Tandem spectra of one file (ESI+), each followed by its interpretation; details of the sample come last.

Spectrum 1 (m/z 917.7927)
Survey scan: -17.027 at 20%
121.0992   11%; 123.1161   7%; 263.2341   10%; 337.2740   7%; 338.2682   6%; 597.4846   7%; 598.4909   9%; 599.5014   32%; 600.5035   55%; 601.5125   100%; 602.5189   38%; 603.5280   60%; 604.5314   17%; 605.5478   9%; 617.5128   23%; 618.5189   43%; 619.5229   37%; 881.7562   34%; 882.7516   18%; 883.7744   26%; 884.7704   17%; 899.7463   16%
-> The ion is C57H106NO7+. The selected precursor is its M+1 isotope peak. Eluted at 445 s. Collision energy 20.

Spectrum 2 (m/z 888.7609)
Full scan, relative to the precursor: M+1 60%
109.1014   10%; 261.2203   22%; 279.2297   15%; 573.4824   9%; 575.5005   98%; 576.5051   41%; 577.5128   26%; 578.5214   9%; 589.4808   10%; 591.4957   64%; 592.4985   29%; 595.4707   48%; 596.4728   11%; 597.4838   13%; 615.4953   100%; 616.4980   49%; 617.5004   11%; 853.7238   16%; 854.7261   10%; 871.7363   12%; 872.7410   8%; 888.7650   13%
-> Tentative composition C55H102NO7+. Eluted at 446 s. Collision energy 20.
Annotated peaks: 888.7650: C55H102NO7+ (precursor); 871.7363: C55H99O7+ (NH3 lost); 854.7261: C54H96NO6+ (CH6O lost); 853.7238: C55H97O6+ (H2O + NH3 lost); 615.4953: C39H67O5+; 591.4957: C37H67O5+; 589.4808: C37H65O5+; 575.5005: C37H67O4+; 261.2203: C18H29O+; 109.1014: C8H13+

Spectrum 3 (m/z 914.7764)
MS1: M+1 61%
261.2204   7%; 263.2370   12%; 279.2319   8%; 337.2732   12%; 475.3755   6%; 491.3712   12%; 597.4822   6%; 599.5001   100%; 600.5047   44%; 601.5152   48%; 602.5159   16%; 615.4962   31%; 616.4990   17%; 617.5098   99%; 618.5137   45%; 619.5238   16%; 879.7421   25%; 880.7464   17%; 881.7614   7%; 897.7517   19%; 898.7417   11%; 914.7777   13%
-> Tentative composition C57H104NO7+. Eluted at 446 s. Collision energy 20.

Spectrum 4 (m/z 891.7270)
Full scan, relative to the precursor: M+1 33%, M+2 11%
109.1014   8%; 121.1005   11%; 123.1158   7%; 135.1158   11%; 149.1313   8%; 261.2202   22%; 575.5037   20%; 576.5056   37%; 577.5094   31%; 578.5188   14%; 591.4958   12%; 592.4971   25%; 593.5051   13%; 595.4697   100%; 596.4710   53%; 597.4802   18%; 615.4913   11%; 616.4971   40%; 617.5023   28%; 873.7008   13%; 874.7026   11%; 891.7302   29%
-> Neutral losses: NH3 to 874.7026. Low-mass fragments fit 109.1014 C8H13+. No confident formula. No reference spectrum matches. Eluted at 446 s. Collision energy 20.

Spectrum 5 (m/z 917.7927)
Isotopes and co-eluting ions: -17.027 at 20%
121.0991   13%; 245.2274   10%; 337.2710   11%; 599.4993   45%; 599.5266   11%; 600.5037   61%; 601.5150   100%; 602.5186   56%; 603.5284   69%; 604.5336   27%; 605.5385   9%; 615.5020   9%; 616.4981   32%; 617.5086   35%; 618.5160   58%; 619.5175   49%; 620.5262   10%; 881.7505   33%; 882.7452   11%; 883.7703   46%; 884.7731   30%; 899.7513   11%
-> Tentative composition C57H106NO7+. The selected precursor is its M+1 isotope peak. Eluted at 446 s. Collision energy 20.

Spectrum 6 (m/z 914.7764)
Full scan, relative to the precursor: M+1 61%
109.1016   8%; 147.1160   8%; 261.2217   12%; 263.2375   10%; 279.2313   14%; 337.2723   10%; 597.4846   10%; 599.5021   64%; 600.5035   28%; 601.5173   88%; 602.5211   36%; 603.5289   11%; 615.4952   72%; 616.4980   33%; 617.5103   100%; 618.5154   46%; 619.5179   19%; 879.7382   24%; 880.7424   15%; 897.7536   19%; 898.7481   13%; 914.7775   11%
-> Tentative composition C57H104NO7+. Eluted at 447 s. Collision energy 20.
Annotated peaks: 914.7775: C57H104NO7+ (precursor); 898.7481: C56H100NO7+ (CH4 lost); 897.7536: C57H101O7+ (NH3 lost); 880.7424: C56H98NO6+ (CH6O lost); 617.5103: C39H69O5+; 615.4952: C39H67O5+; 601.5173: C39H69O4+; 599.5021: C39H67O4+; 597.4846: C39H65O4+; 337.2723: C21H37O3+; 279.2313: C18H31O2+; 263.2375: C18H31O+; 261.2217: C18H29O+; 147.1160: C11H15+; 109.1016: C8H13+

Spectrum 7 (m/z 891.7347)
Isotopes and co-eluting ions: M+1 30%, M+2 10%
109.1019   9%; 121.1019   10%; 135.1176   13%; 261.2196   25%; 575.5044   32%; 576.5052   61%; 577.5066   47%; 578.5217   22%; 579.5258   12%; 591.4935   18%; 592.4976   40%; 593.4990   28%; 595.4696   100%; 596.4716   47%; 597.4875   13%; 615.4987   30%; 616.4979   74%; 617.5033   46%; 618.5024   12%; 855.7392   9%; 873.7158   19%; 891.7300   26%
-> Low-mass fragments fit 109.1019 C8H13+. No confident formula. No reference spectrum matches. Eluted at 447 s. Collision energy 20.

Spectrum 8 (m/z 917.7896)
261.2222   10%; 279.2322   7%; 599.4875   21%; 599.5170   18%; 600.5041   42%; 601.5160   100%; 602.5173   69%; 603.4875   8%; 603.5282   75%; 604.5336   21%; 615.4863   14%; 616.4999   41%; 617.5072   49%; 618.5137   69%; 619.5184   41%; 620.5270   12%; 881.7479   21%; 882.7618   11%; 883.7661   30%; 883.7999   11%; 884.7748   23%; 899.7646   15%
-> The ion is C57H106NO7+. The selected precursor is its M+1 isotope peak. Eluted at 447 s. Collision energy 20.

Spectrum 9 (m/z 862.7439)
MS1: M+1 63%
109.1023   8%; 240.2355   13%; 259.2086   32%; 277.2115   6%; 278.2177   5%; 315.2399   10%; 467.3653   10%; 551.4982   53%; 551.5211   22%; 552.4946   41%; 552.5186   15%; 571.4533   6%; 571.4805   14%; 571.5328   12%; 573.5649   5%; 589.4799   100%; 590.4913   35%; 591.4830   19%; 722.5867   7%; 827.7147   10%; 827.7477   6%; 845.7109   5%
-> Tentative composition C53H100NO7+. Eluted at 447 s. Collision energy 20.

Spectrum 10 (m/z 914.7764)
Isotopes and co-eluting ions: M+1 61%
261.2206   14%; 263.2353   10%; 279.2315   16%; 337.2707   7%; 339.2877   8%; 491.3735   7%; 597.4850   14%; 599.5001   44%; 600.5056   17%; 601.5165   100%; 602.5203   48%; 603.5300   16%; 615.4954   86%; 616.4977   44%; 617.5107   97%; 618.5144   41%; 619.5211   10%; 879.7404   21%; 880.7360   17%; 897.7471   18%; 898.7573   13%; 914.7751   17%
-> Tentative composition C57H104NO7+. Eluted at 448 s. Collision energy 20.
Annotated peaks: 914.7751: C57H104NO7+ (precursor); 898.7573: C57H102O7+•; 880.7360: C56H98NO6+ (CH6O lost); 879.7404: C57H99O6+ (H2O + NH3 lost); 617.5107: C39H69O5+; 615.4954: C39H67O5+; 601.5165: C39H69O4+; 599.5001: C39H67O4+; 597.4850: C39H65O4+; 491.3735: C30H51O5+; 339.2877: C21H39O3+; 279.2315: C18H31O2+; 261.2206: C18H29O+

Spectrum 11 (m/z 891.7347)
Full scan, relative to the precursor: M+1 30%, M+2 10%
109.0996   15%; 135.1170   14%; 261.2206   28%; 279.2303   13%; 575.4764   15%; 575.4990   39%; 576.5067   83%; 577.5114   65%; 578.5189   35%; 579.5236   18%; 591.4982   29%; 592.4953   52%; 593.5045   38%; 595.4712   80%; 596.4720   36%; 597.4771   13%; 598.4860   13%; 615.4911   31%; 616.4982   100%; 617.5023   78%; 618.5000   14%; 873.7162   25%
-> No confident formula. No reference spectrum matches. Eluted at 448 s. Collision energy 20.

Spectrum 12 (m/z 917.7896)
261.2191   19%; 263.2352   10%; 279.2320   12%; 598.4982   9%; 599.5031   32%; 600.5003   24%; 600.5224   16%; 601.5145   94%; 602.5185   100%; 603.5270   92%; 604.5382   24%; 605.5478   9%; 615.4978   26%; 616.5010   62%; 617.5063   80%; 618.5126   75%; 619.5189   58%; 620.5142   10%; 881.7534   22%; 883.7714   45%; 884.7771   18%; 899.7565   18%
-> Tentative composition C57H106NO7+. The selected precursor is its M+1 isotope peak. Eluted at 448 s. Collision energy 20.

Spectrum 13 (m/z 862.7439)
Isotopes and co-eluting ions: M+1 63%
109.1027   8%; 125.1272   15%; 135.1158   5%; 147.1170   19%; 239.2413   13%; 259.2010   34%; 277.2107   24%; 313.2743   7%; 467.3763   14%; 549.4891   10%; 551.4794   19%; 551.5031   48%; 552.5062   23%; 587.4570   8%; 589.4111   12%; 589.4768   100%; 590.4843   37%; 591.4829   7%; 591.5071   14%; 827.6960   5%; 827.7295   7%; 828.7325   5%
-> The ion is C53H100NO7+. A better scan would help confirm this. Eluted at 448 s. Collision energy 20.

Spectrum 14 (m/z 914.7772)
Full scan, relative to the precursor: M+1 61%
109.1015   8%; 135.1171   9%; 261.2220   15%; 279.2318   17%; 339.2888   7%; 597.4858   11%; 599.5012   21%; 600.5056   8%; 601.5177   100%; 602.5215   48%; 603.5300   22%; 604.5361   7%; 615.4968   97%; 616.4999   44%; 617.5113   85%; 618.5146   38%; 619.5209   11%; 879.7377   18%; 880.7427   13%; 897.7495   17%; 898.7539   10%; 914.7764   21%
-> Tentative composition C57H104NO7+. Eluted at 449 s. Collision energy 20.
Annotated peaks: 914.7764: C57H104NO7+ (precursor); 898.7539: C56H100NO7+ (CH4 lost); 897.7495: C57H101O7+ (NH3 lost); 880.7427: C56H98NO6+ (CH6O lost); 617.5113: C39H69O5+; 615.4968: C39H67O5+; 601.5177: C39H69O4+; 599.5012: C39H67O4+; 597.4858: C39H65O4+; 339.2888: C21H39O3+; 279.2318: C18H31O2+; 261.2220: C18H29O+; 109.1015: C8H13+

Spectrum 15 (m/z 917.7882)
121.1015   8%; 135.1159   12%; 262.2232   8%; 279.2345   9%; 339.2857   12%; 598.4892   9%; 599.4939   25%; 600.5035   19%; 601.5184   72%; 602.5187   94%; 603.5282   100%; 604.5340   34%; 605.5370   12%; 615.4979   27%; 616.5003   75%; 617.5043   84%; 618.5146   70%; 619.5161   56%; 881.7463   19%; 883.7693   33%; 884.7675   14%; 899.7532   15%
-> No confident formula. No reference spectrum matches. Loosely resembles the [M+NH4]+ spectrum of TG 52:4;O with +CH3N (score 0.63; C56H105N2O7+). Eluted at 449 s. Collision energy 20.

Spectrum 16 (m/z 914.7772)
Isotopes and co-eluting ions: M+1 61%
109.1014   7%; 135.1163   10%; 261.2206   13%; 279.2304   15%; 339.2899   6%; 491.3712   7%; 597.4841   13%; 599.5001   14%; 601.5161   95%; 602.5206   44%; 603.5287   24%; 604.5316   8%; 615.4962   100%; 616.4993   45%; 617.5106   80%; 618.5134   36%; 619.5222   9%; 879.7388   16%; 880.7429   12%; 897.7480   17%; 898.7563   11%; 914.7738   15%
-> Tentative composition C57H104NO7+. Eluted at 450 s. Collision energy 20.
Annotated peaks: 914.7738: C57H104NO7+ (precursor); 880.7429: C56H98NO6+ (CH6O lost); 879.7388: C57H99O6+ (H2O + NH3 lost); 617.5106: C39H69O5+; 615.4962: C39H67O5+; 601.5161: C39H69O4+; 599.5001: C39H67O4+; 597.4841: C39H65O4+; 491.3712: C30H51O5+; 339.2899: C21H39O3+; 279.2304: C18H31O2+; 261.2206: C18H29O+; 109.1014: C8H13+

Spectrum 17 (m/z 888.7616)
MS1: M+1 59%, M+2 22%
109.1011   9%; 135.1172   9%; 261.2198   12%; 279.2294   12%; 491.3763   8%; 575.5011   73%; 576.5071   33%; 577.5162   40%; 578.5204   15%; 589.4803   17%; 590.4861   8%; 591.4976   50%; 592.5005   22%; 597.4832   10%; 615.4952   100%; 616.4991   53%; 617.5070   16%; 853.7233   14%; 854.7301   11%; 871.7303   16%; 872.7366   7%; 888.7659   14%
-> Tentative composition C55H102NO7+. Eluted at 450 s. Collision energy 20.
Annotated peaks: 888.7659: C55H102NO7+ (precursor); 853.7233: C55H97O6+ (H2O + NH3 lost); 615.4952: C39H67O5+; 591.4976: C37H67O5+; 589.4803: C37H65O5+; 577.5162: C37H69O4+; 575.5011: C37H67O4+; 261.2198: C18H29O+; 109.1011: C8H13+

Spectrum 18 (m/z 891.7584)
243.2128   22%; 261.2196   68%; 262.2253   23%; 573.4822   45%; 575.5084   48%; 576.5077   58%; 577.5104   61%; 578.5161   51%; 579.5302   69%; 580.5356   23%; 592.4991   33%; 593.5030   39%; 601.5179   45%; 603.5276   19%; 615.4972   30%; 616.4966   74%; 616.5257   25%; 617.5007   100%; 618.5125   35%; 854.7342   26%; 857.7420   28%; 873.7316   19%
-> No confident formula. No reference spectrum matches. Eluted at 450 s. Collision energy 20.

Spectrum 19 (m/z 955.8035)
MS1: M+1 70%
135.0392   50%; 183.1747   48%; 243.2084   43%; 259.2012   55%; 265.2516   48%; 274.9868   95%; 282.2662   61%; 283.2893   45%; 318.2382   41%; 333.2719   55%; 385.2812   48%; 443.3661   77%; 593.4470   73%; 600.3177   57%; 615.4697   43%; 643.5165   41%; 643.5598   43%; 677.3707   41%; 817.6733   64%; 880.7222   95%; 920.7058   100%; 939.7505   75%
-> The ion is C59H107N2O7+. Another ion of the same compound would help confirm this. Eluted at 450 s. Collision energy 20.

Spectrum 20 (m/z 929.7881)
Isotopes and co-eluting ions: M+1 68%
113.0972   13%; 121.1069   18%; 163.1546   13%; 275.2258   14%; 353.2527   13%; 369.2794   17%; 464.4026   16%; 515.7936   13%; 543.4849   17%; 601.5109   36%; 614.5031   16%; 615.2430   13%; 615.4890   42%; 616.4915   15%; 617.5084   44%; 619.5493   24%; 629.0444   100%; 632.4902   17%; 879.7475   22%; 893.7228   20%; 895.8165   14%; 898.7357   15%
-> The ion is C57H105N2O7+. Another ion of the same compound would help confirm this. Eluted at 450 s. Collision energy 20.

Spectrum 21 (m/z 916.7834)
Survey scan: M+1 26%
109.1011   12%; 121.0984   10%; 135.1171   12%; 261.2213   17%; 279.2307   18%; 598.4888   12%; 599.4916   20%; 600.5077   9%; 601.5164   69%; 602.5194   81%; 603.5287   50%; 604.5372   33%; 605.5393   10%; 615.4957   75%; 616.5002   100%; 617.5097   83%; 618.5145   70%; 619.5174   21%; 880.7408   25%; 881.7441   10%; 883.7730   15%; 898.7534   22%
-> Tentative composition C57H104NO7+. The selected precursor is its M+2 isotope peak. Eluted at 452 s. Collision energy 20.

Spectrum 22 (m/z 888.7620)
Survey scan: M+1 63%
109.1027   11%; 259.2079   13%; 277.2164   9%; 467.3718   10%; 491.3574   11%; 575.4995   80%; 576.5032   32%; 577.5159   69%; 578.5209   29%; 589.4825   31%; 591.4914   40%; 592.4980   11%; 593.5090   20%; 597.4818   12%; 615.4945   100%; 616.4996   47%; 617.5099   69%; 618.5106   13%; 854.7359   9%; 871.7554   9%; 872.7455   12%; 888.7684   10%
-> Tentative composition C55H102NO7+. A better scan would help confirm this. Eluted at 452 s. Collision energy 20.

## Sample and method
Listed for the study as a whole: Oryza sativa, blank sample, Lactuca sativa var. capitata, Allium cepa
Instrument: Waters Xevo G2 Q-Tof
Sample: organism: Glycine max; tissue: seed
Data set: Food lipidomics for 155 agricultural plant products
